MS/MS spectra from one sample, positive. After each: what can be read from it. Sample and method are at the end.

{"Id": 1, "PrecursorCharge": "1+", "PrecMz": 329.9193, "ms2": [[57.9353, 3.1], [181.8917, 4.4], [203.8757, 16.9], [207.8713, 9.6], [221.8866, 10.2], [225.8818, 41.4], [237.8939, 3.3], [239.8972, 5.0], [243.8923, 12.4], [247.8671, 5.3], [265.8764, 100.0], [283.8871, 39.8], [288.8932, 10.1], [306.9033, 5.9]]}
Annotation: Reads as inorganic or metal-containing ion. Elutes at 14.1 min.

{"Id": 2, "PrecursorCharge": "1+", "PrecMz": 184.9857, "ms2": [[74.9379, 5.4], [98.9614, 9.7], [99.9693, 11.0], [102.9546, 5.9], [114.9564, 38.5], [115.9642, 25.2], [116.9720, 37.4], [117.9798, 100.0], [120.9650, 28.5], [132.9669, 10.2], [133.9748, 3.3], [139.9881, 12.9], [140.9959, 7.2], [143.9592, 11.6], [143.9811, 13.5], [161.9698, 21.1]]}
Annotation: Reads as inorganic or metal-containing ion. Elutes at 14.1 min.

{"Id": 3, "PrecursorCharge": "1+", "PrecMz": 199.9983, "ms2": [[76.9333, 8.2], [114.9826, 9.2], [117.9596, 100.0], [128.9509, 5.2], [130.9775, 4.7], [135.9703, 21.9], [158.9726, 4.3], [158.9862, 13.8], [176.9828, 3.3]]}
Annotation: Reads as inorganic or metal-containing ion. Elutes at 14.1 min.

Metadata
Mass spectrometer: Q Exactive
Method: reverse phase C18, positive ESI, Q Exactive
Material: Lettuce
Extract: methanol-water 1:1
Dataset: Burger ingredients common human diet
Tags: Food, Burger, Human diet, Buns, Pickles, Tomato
